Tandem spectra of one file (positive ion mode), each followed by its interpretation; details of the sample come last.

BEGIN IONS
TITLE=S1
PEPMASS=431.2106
70.065 7 C4H8N+
84.080 4 C5H10N+
86.096 100 C5H12N+
87.099 7
130.064 17 C9H8N+
157.075 38 C10H9N2+
203.081 39 C11H11N2O2+
204.085 6
298.153 4 C17H20N3O2+
END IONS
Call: Ion formula probably C18H31N4O8+. This spectrum alone may not be enough to confirm it. Confidence 0.61. It comes off at 243 s.
Structure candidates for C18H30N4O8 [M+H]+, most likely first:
  CC(C)C(NC(=O)C(CCC(=O)O)NC(=O)C1CCCN1C(=O)C(N)CO)C(=O)O (in silico), p=10%
  other, p=90%

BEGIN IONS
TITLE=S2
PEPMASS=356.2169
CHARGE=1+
70.065 4 C4H8N+
81.070 5 C6H9+
83.060 5 C4H7N2+
88.075 5 C4H10NO+
95.060 21 C5H7N2+
99.044 5 C5H7O2+
110.071 91 C5H8N3+ histidine immonium
126.128 4
152.081 16 C7H10N3O+
156.076 13 C6H10N3O2+
198.087 4 C8H12N3O3+ from *n1cnc(CC(NC(C)=O)C(=O)O)c1
253.188 5
268.201 23 C14H26N3O2+
310.211 12 C16H28N3O3+
314.207 11
356.216 100 precursor
END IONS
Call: [M+H]+ of C17H29N3O5, probably N(alpha)-acetyl-N(tele)-(1,4-dihydroxynonan-3-yl)-histidine, CCCCCC(O)C(CCO)n1cnc(CC(NC(C)=O)C(=O)O)c1. Confidence 0.77. It comes off at 232 s.
Structure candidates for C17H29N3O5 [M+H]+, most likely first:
  N(alpha)-acetyl-N(tele)-(1,4-dihydroxynonan-3-yl)-histidine, CCCCCC(O)C(CCO)n1cnc(CC(NC(C)=O)C(=O)O)c1, p=77%
  other, p=23%

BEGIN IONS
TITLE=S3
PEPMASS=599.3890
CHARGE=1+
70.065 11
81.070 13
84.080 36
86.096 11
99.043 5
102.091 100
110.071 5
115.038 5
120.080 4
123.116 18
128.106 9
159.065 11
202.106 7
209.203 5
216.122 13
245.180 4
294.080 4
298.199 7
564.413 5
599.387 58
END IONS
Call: Ranked ion formulas (unconfirmed): C31H55N2O9+ (score 0.10, explains 90%). By mass alone: 123.116 C9H15+, 115.038 C5H7O3+, 86.096 C5H12N+, 84.080 C5H10N+, 81.070 C6H9+, 70.065 C4H8N+. Commonly read as 84.080 (lysine or pipecolate immonium), though other structures fit. It comes off at 228 s.

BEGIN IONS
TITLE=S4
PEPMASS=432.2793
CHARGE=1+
86.096 7
87.044 6 C4H7O2+
89.059 100 C4H9O2+ from *CCOCCO
133.085 59 C6H13O3+ from *CCOCCOCCO
177.111 23 C8H17O4+ from *CCOCCOCCOCCO
221.138 5 C10H21O5+ from *CCOCCOCCOCCOCCO
415.251 35 C18H39O10+
END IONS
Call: [M+NH4]+ of C18H38O10, probably Nonaethylene glycol, OCCOCCOCCOCCOCCOCCOCCOCCOCCO. Confidence 0.88. It comes off at 238 s.
Structure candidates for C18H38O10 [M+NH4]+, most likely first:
  Nonaethylene glycol, OCCOCCOCCOCCOCCOCCOCCOCCOCCO, p=88%
  other, p=12%

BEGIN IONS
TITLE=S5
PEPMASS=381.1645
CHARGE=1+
55.018 5 C3H3O+
55.054 25 C4H7+
67.054 10 C5H7+
69.070 6 C5H9+
72.081 4 C4H10N+
79.054 9 C6H7+
81.070 13 C6H9+
83.085 12 C6H11+
84.080 4 C5H10N+
86.096 7 C5H12N+
91.054 5 C7H7+
95.085 5 C7H11+
97.101 16 C7H13+
107.085 5 C8H11+
120.044 16 C7H6NO+
121.039 15 C6H5N2O+
124.074 5 C7H10NO+
125.096 5 C8H13O+
132.101 5 C6H14NO2+
139.050 13 C6H7N2O2+
173.057 4
303.133 4 C16H19N2O4+
327.132 17 C18H19N2O4+
333.738 4
345.142 34 C18H21N2O5+
345.203 4
363.153 48 C18H23N2O6+
381.164 100 precursor
END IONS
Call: Ion formula probably C18H25N2O7+. A better scan would help confirm this. Confidence 0.78. It comes off at 246 s.

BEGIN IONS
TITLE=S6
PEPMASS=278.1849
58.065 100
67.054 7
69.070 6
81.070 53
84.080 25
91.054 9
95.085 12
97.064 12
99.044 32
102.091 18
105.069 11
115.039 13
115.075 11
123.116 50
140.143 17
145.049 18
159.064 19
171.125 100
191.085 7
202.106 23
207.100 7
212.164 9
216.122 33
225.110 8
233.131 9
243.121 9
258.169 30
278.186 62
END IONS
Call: Ranked ion formulas (unconfirmed): C15H24N3O2+ (score 0.11, explains 69%). By mass alone: 140.143 C9H18N+, 123.116 C9H15+, 105.069 C8H9+, 95.085 C7H11+, 91.054 C7H7+, 84.080 C5H10N+, 81.070 C6H9+, 69.070 C5H9+, 67.054 C5H7+, 58.065 C3H8N+. Commonly read as 84.080 (lysine or pipecolate immonium), though other structures fit. It comes off at 231 s.

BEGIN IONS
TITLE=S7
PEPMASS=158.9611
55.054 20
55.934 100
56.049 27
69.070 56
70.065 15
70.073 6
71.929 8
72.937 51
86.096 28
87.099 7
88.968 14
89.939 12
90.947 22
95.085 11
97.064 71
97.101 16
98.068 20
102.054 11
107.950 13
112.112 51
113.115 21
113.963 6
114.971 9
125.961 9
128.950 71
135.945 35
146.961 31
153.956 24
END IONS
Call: Likely inorganic or metal-containing ion. A better scan would help confirm this. Confidence 0.78. It comes off at 230 s.

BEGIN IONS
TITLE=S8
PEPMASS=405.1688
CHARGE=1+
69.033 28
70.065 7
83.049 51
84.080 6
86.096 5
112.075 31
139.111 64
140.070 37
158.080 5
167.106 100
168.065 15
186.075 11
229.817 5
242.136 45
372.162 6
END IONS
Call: By mass alone: 168.065 C8H10NO3+, 84.080 C5H10N+, 70.065 C4H8N+. It comes off at 244 s.

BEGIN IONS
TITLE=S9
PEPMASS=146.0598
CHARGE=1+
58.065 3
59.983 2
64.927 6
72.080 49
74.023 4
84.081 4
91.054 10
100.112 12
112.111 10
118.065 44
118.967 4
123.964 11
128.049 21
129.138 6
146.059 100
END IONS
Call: The ion is C9H8NO+. It comes off at 232 s.

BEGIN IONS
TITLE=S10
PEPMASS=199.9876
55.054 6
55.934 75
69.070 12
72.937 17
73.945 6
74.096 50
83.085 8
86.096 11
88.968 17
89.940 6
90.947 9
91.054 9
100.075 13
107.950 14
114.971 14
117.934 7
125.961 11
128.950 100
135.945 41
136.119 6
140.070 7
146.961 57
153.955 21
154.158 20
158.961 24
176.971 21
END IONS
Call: Likely inorganic or metal-containing ion. Confidence 0.80. It comes off at 229 s.

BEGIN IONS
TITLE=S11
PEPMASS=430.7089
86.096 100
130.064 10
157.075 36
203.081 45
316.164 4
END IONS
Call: By mass alone: 157.075 C10H9N2+, 130.064 C9H8N+, 86.096 C5H12N+. It comes off at 243 s.

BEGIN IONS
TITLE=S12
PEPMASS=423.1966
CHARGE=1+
79.054 5 C6H7+
81.069 8 C6H9+
84.080 100 C5H10N+
95.085 19 C7H11+
123.080 42 C8H11O+
129.102 15 C6H13N2O+
130.086 7 C6H12NO2+
187.078 11 C9H15O2S+
189.122 8 C8H17N2O3+
206.153 4 C13H20NO+
235.081 12 C10H19O2S2+
254.156 14 C14H24NOS+
318.154 30 C15H28NO2S2+
359.197 12 C17H31N2O4S+
405.185 11 C18H33N2O4S2+
423.199 24 precursor
END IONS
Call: C18H35N2O5S2+; most likely C18H34N2O5S2 as [M+H]+. No structure assigned. Class: Carboxylic acids and derivatives. Confidence 0.80. It comes off at 246 s.

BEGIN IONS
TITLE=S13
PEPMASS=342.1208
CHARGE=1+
67.054 9 C5H7+
69.070 6 C5H9+
81.069 6 C6H9+
83.049 6 C5H7O+
86.096 14
91.054 6 C7H7+
93.070 7 C7H9+
107.048 15 C7H7O+
109.028 30 C6H5O2+
111.044 12 C6H7O2+
111.080 13 C7H11O+
133.100 14 C10H13+
145.065 5 C10H9O+
145.100 5 C11H13+
161.095 20 C11H13O+
163.110 11 C11H15O+
171.080 11 C12H11O+
173.096 9 C12H13O+
181.121 5 C11H17O2+
189.090 17
191.106 16
207.100 27
209.116 33
225.111 100
227.127 22
289.073 7 C12H17O6S+
306.099 9 C12H20NO6S+
307.083 84 C12H19O7S+
END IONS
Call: Ion formula probably C12H24NO8S+. Confidence 0.59. It comes off at 239 s.
Structure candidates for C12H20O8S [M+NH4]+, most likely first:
  O=C(O)CCCCCCCC(=O)CC(C(=O)O)S(=O)(=O)O (in silico), p=11%
  other, p=89%

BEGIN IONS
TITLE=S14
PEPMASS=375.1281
57.034 8 C3H5O+
58.042 4
60.080 5 C3H10N+
69.033 7 C4H5O+
70.065 6 C4H8N+
72.081 13 C4H10N+
73.028 13 C3H5O2+
84.080 20 C5H10N+
85.028 13 C4H5O2+
86.096 12 C5H12N+
97.028 15 C5H5O2+
129.102 8 C6H13N2O+
137.059 13 C8H9O2+
157.075 15 C10H9N2+
157.096 6 C7H13N2O2+
172.086 38 C10H10N3+
195.028 8 C9H7O5+
198.066 7 C11H8N3O+
203.081 21 C11H11N2O2+
204.084 8
214.097 6 C12H12N3O+
216.075 12 C11H10N3O2+
219.133 6
243.086 76 C12H11N4O2+
273.287 5
285.097 10 C14H13N4O3+
357.117 23 C17H17N4O5+
375.127 100 precursor
END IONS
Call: C17H19N4O6+; most likely C17H18N4O6 as [M+H]+. No structure assigned. Confidence 0.93. It comes off at 233 s.
Structure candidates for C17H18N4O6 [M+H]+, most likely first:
  Vitamin B2 aldehyde, Cc1cc2nc3c(=O)[nH]c(=O)nc-3n(CC(O)C(O)C(O)C=O)c2cc1C, p=30%
  Cc1cc2nc3c(=O)[nH]c(=O)nc-3n(CC3OC(O)C(O)C3O)c2cc1C, p=8%
  other, p=62%

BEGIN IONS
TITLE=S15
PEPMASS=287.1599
55.054 5 C4H7+
59.049 6 C3H7O+
61.040 9
67.054 6 C5H7+
69.070 5 C5H9+
79.054 8 C6H7+
85.039 100 C3H5N2O+
93.069 10 C7H9+
97.028 8 C5H5O2+
99.055 6 C4H7N2O+
101.059 8 C5H9O2+
121.101 6 C9H13+
128.106 5 C7H14NO+
145.100 7 C11H13+
185.116 5 C10H17O3+
209.116 10 C12H17O3+
251.139 9 C13H19N2O3+
287.159 83 precursor
END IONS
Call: C13H23N2O5+; most likely C13H22N2O5 as [M+H]+. No structure assigned. A better scan would help confirm this. Confidence 0.75. It comes off at 230 s.
Structure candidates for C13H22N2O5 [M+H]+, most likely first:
  O=C(O)CCCCCCCC(C(=O)O)C1CNC(=O)N1 (in silico), p=11%
  other, p=89%

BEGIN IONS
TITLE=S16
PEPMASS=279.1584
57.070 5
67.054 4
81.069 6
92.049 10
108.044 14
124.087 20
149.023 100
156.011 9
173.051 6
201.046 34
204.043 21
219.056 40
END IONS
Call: [M+H]+ of C16H22O4; probably Dibutyl phthalate, CCCCOC(=O)c1ccccc1C(=O)OCCCC or a near isomer. It comes off at 229 s.

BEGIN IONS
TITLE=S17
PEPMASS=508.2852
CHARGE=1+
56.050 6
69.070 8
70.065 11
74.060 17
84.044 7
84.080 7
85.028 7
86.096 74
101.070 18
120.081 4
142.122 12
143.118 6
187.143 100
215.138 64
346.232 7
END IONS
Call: Ranked ion formulas (unconfirmed): C22H42N3O10+ (score 0.08, explains 97%). By mass alone: 143.118 C7H15N2O+, 101.070 C4H9N2O+, 86.096 C5H12N+, 85.028 C4H5O2+, 84.080 C5H10N+, 84.044 C4H6NO+, 74.060 C3H8NO+, 70.065 C4H8N+, 69.070 C5H9+, 56.050 C3H6N+. Commonly read as 86.096 (leucine or isoleucine immonium), though other structures fit. It comes off at 228 s.

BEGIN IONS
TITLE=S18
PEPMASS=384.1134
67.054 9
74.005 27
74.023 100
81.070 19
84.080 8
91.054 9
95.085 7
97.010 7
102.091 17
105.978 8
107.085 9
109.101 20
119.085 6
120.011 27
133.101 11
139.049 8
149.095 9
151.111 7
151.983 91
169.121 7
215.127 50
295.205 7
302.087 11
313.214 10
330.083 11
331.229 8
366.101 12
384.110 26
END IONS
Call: Ranked ion formulas (unconfirmed): C14H26NO7S2+ (score 0.67, explains 93%); C16H23N3O4PS+ (score 0.09, explains 93%). If right, neutral C14H25NO7S2, [M+H]+. Assuming C14H26NO7S2+: peaks explained: 366.101 C14H24NO6S2+, 330.083 C14H20NO4S2+, 302.087 C13H20NO3S2+, 215.127 C11H19O4+, 169.121 C10H17O2+, 151.111 C10H15O+, 149.095 C10H13O+, 133.101 C10H13+, 120.011 C3H6NO2S+, 119.085 C9H11+, 109.101 C8H13+, 107.085 C8H11+, 105.978 C2H4NS2+, 102.091 C5H12NO+, 97.010 C5H5S+, 95.085 C7H11+, 91.054 C7H7+, 84.080 C5H10N+, 81.070 C6H9+, 74.023 C2H4NO2+, 74.005 C2H4NS+, 67.054 C5H7+. Precursor loses H2O to 366.101, 3 H2O to 330.083. It comes off at 239 s.

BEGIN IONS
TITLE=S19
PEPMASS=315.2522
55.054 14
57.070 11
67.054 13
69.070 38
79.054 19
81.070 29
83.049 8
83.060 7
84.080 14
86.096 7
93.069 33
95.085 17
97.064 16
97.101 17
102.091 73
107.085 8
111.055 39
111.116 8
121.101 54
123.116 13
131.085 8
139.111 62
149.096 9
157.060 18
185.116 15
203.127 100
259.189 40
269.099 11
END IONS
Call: Precursor loses C4H8 to 259.189. By mass alone: 123.116 C9H15+, 111.116 C8H15+, 111.055 C5H7N2O+, 107.085 C8H11+, 97.101 C7H13+, 95.085 C7H11+, 93.069 C7H9+, 86.096 C5H12N+, 84.080 C5H10N+, 83.060 C4H7N2+, 81.070 C6H9+, 79.054 C6H7+, 69.070 C5H9+, 67.054 C5H7+, 57.070 C4H9+, 55.054 C4H7+. It comes off at 228 s.

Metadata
Sample origin: Mus musculus
Instrument: Q Exactive
Data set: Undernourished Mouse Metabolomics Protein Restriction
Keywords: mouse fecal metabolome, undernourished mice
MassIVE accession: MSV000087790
